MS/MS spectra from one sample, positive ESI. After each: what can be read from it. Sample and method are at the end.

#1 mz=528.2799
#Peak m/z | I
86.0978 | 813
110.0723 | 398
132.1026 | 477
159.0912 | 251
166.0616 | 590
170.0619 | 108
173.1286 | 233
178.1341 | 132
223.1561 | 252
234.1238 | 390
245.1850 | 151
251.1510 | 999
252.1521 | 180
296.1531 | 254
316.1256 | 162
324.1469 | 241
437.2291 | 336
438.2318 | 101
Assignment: Low-mass fragments fit 132.1026 C6H14NO2+. Observed at 4.3 min.

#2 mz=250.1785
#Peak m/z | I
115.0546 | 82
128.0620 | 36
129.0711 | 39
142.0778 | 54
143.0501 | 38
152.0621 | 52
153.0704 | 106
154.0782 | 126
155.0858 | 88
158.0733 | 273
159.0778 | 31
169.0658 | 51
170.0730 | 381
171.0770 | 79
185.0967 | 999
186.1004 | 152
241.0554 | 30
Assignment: The ion is C13H25NNaO2+. This ion alone may not settle the call. Much of the strong signal is not assigned to this ion. Observed at 5.6 min.

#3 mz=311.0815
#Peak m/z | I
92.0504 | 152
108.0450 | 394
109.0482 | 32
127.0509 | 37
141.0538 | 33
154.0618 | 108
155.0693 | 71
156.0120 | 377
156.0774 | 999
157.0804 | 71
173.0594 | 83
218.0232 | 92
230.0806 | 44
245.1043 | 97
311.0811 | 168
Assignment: [M+H]+ of C12H14N4O4S, probably Sulfadimethoxine, COc1cc(NS(=O)(=O)c2ccc(N)cc2)nc(OC)n1. Class: Benzene and substituted derivatives. Observed at 4.4 min.
Ranked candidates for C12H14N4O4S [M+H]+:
- Sulfadimethoxine, COc1cc(NS(=O)(=O)c2ccc(N)cc2)nc(OC)n1, p=0.79
- sulphamoprine, COc1cc(OC)nc(NS(=O)(=O)c2ccc(N)cc2)n1, p=0.09
- Sulfadoxine, COc1ncnc(NS(=O)(=O)c2ccc(N)cc2)c1OC, p=0.05
- other, p=0.07
Assigned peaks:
- 92.0504 = C6H6N+ from *c1ccc(N)cc1
- 108.0450 = C6H6NO+
- 154.0618 = C6H8N3O2+ from *Nc1cc(OC)nc(OC)n1
- 156.0120 = C6H6NO2S+ from *S(=O)(=O)c1ccc(N)cc1
- 156.0774 = C6H10N3O2+ from *Nc1cc(OC)nc(OC)n1
- 218.0232 = C6H8N3O4S+ from *S(=O)(=O)Nc1cc(OC)nc(OC)n1
- 245.1043 = C12H13N4O2+
- 311.0811 = C12H15N4O4S+ precursor

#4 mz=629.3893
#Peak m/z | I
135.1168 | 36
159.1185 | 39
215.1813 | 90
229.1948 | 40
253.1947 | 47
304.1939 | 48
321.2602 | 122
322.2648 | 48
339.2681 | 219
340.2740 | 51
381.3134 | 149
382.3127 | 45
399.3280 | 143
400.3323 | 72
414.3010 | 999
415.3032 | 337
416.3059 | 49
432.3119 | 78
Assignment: Best ion formula, uncertain: C33H57O11+. A better scan would help confirm this. Observed at 5.4 min.
Assigned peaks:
- 215.1813 = C16H23+
- 253.1947 = C19H25+
- 321.2602 = C24H33+
- 339.2681 = C24H35O+
- 399.3280 = C27H43O2+

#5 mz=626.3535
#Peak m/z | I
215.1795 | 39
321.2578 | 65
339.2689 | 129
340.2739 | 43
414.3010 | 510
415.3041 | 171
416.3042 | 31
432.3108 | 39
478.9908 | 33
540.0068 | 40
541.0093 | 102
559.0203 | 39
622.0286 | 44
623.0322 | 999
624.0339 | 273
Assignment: Likely formula C32H51NO11 ([M+H]+, ion C32H52NO11+). Much of the strong signal is not assigned to this ion. Observed at 5.4 min.

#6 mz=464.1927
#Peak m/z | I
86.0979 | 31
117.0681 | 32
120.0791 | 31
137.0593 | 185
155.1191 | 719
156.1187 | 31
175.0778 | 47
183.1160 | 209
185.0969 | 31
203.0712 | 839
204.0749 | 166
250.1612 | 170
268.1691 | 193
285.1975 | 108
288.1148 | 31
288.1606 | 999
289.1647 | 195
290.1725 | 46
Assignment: Likely formula C23H29NO9 ([M+H]+, ion C23H30NO9+). Class: Organooxygen compounds. A better scan would help confirm this. Observed at 4.6 min.
Ranked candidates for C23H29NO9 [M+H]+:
- COc1cc(C=CC=CC(=O)N2CCCCC2)ccc1OC1OC(C(=O)O)C(O)C(O)C1O (in silico), p=0.17
- other, p=0.83
Assigned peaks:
- 137.0593 = C8H9O2+
- 203.0712 = C12H11O3+
- 250.1612 = C18H20N+
- 268.1691 = C18H22NO+
- 288.1606 = C17H22NO3+

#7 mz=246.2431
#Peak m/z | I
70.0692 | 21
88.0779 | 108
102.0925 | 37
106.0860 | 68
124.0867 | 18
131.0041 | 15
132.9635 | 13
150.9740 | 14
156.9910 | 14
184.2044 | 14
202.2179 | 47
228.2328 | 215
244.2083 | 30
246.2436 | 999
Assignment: The ion is C14H32NO2+. Class: Fatty Acyls. A better scan would help confirm this. Observed at 5.1 min.
Assigned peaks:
- 202.2179 = C12H28NO+
- 228.2328 = C14H30NO+
- 246.2436 = C14H32NO2+ precursor

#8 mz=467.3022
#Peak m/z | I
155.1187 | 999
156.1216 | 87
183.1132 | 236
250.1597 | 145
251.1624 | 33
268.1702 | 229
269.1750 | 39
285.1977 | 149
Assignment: [M+H]+ of C27H38N4O3; best candidate, uncertain: CC(C)C(C(=O)NC(Cc1ccccc1)CC(O)C(N)Cc1ccccc1)N1CCCNC1=O. Class: Carboxylic acids and derivatives. Observed at 4.5 min.
Ranked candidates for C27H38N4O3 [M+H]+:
- CC(C)C(C(=O)NC(Cc1ccccc1)CC(O)C(N)Cc1ccccc1)N1CCCNC1=O, p=0.56
- other, p=0.44
Assigned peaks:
- 155.1187 = C8H15N2O+
- 183.1132 = C9H15N2O2+
- 250.1597 = C18H20N+
- 268.1702 = C18H22NO+
- 285.1977 = C18H25N2O+

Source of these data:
Organism or sample type: Homo sapiens
MS platform: maXis
Method: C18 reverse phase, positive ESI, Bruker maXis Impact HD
Extract: ethanol-water (9:1)
Material: blood plasma
Clinical group: AIDS
Dataset: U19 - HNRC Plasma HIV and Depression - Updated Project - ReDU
